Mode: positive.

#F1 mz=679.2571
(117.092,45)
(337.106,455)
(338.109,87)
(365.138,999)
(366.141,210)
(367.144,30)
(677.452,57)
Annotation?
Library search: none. Candidate ion formulas, none certain: C31H44NaO15+ 0.15; C28H43N2O17+ 0.11. Retention 548 s.

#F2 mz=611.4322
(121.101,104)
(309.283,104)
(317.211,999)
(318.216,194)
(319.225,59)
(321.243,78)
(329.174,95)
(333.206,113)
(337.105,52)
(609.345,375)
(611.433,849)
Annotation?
Best ion formula, uncertain: C36H60NaO6+. A better scan would help confirm this. Retention 549 s.

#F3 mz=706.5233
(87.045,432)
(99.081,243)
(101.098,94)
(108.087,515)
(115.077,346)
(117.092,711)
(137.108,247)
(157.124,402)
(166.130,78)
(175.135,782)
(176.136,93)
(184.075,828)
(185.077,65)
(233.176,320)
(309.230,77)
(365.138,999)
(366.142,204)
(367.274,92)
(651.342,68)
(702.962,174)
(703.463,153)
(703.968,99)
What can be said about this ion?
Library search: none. No confident formula. By mass alone: 101.098 C6H13O+, 87.045 C4H7O2+. Retention 552 s.

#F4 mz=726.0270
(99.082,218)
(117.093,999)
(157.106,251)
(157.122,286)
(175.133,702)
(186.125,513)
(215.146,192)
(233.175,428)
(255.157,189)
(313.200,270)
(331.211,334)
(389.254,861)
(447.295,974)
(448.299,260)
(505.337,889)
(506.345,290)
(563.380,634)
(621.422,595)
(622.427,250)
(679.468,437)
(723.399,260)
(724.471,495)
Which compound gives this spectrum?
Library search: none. No confident formula. By mass alone: 117.093 C6H13O2+. Retention 553 s.

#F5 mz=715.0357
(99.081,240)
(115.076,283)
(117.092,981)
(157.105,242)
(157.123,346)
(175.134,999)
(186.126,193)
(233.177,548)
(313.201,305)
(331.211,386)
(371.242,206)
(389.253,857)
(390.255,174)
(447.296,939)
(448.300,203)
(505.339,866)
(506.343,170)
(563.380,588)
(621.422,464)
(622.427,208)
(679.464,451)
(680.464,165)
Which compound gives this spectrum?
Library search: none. No confident formula. Retention 554 s.

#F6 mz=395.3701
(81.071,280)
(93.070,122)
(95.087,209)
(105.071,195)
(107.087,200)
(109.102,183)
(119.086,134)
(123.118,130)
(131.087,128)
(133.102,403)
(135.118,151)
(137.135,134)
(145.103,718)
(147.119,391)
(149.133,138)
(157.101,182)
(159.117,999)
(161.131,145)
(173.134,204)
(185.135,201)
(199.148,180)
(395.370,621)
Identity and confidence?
Best ion formula, uncertain: C29H47+. Likely class: Steroids and steroid derivatives. Retention 555 s.
Structure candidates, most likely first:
- 0.19 Ikshusterol, CCC(CCC(C)C1CCC2C3C(O)C=C4CC(O)CCC4(C)C3CCC12C)C(C)C as [M+H-2H2O]+
- 0.04 Stigmast-4-ene-3,6-diol, CCC(CCC(C)C1CCC2C3CC(O)C4=CC(O)CCC4(C)C3CCC12C)C(C)C as [M+H-2H2O]+
- 0.04 CCC(CCC(C)C1CCC2C3C=CC4=CC=CCC4(C)C3CCC12C)C(C)C as [M+H]+
- 0.73 other

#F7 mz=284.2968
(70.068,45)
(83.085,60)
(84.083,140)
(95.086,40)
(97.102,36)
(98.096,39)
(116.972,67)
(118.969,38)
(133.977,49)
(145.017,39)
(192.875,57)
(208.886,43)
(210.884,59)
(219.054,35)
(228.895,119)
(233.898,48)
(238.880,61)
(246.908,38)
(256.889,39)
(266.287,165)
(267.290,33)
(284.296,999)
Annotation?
The ion is C18H38NO+. A better scan would help confirm this. Retention 556 s.

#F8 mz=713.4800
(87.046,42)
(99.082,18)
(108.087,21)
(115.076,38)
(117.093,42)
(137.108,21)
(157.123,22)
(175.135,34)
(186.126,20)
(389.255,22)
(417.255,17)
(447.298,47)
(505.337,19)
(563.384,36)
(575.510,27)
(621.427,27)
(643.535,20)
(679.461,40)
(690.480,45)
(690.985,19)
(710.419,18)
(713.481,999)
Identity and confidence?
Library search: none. No confident formula. By mass alone: 137.108 C8H13N2+, 87.046 C4H7O2+. Retention 562 s.

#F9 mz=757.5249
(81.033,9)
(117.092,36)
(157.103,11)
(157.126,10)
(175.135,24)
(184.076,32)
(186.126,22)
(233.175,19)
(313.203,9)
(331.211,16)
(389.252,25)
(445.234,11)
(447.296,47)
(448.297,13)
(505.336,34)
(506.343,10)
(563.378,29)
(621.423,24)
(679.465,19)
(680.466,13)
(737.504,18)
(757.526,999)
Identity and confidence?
Best ion formula, uncertain: C42H75N2NaO6P+. Another ion of the same compound would help confirm this. Retention 563 s.

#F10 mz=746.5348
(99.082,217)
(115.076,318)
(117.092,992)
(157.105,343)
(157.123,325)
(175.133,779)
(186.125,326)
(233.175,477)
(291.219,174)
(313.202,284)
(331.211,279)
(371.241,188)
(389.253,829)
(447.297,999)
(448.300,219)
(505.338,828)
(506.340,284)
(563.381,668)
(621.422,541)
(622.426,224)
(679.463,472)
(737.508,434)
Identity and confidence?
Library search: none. No confident formula. Retention 565 s.

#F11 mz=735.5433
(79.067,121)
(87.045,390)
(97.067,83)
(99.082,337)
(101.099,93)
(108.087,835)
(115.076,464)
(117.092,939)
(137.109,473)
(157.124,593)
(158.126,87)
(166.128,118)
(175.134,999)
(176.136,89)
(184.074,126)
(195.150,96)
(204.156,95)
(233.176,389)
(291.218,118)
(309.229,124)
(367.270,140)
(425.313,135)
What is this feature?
Best ion formula, uncertain: C42H76N2O6P+. A better scan would help confirm this. Retention 565 s.

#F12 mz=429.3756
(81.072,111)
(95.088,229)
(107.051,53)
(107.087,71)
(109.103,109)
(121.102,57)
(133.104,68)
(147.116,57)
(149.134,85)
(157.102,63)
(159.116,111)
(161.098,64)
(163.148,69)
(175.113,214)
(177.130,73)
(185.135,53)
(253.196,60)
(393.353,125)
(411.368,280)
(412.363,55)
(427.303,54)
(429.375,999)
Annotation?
Ion C29H49O2+, likely [M+H]+ of C29H48O2; structure open. A better scan would help confirm this. Retention 566 s.
Structure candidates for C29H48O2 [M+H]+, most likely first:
- 0.27 CCC(CCC(C)C1CCC2C3C(=O)C=C4CC(O)CCC4(C)C3CCC12C)C(C)C
- 0.08 CCC(CCC(C)C1CCC2C3C(C=O)=C4CC(O)CCC4(C)C3CCC12C)C(C)C
- 0.04 Stigmastane-3,6-dione, CCC(CCC(C)C1CCC2C3CC(=O)C4CC(=O)CCC4(C)C3CCC12C)C(C)C
- 0.03 CCC(CCC(C)C1CCC2C3C(=O)C(=O)C4CCCCC4(C)C3CCC12C)C(C)C
- 0.58 other

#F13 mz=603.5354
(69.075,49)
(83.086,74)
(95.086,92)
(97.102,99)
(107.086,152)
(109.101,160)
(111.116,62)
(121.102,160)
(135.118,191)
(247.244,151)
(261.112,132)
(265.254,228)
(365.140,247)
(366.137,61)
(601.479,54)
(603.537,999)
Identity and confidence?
Peaks explained: 265.254 C18H33O+, 135.118 C10H15+. The ion is C39H71O4+. Retention 572 s.

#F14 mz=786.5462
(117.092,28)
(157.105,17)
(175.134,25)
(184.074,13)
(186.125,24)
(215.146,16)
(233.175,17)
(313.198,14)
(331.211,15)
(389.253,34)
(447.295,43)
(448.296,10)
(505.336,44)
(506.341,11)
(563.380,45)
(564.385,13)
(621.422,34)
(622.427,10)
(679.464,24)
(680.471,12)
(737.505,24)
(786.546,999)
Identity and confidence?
Best ion formula, uncertain: C44H78NNaO7P+. Another ion of the same compound would help confirm this. Retention 576 s.

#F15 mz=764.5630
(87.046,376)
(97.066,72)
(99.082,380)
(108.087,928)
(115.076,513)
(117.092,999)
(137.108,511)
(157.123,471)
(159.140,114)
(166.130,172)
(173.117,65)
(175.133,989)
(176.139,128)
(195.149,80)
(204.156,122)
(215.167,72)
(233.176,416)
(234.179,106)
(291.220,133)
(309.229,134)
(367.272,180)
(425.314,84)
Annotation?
Tentatively the lipid PC O-36:6 (C44H78NO7P, [M+H]+). A better scan would help confirm this. Retention 577 s.

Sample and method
Organism: Homo sapiens
Acquired on: maXis
Preparation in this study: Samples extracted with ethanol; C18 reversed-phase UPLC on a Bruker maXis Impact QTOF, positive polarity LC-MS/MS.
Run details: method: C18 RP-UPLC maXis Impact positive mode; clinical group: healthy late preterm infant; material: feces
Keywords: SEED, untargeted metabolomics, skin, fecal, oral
